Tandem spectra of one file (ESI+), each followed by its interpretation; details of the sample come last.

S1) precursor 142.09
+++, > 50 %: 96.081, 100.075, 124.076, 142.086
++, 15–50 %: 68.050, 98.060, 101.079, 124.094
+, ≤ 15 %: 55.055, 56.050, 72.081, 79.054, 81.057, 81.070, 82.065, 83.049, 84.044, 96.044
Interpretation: Unassigned. RT 365 s.

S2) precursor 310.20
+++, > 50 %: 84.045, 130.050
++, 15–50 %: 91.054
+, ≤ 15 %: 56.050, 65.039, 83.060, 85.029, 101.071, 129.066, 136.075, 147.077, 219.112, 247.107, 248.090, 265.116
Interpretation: By mass alone: 136.075 C8H10NO+, 130.050 C5H8NO3+, 91.054 C7H7+, 84.045 C4H6NO+, 83.060 C4H7N2+. RT 363 s.

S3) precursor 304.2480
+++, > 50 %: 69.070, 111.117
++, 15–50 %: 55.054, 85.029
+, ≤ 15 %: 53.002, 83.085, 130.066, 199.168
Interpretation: By mass alone: 111.117 C8H15+, 85.029 C4H5O2+, 69.070 C5H9+, 55.054 C4H7+. RT 365 s.

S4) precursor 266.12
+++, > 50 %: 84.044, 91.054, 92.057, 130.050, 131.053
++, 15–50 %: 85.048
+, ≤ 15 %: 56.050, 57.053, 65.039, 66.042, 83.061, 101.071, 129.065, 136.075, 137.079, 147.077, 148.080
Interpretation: By mass alone: 136.075 C8H10NO+, 91.054 C7H7+, 84.044 C4H6NO+, 56.050 C3H6N+. RT 364 s.

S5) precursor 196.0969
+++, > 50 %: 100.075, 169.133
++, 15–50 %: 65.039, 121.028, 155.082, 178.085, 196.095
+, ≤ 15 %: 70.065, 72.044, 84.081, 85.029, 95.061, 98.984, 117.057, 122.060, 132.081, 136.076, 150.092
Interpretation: By mass alone: 155.082 C7H11N2O2+, 150.092 C9H12NO+, 136.076 C8H10NO+, 100.075 C5H10NO+, 65.039 C5H5+. RT 365 s.

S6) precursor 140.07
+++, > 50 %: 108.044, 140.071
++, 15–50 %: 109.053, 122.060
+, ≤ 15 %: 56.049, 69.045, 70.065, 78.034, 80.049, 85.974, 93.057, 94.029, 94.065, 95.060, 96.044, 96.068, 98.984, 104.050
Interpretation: By mass alone: 122.060 C7H8NO+, 108.044 C6H6NO+, 94.065 C6H8N+, 78.034 C5H4N+, 70.065 C4H8N+. RT 365 s.

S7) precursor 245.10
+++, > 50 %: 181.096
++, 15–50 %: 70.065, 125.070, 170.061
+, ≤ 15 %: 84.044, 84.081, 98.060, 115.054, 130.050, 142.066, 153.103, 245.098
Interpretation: By mass alone: 125.070 C6H9N2O+, 115.054 C9H7+, 84.044 C4H6NO+, 70.065 C4H8N+. RT 365 s.

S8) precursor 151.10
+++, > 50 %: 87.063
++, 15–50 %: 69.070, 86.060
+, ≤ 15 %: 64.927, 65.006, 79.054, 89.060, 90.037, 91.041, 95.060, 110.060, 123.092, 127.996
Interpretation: By mass alone: 86.060 C4H8NO+. RT 366 s.

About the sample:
Source: Homo sapiens
Instrument: Q Exactive
Preparation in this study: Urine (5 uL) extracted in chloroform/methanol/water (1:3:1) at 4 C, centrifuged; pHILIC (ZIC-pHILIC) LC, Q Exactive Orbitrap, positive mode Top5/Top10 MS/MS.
Material: urine
Method: pHILIC, Q Exactive, positive mode MS/MS
Clinical group: resistant hypertension patients
Smoking: Smoker
Extract: chloroform/methanol/water (1:3:1)
Title: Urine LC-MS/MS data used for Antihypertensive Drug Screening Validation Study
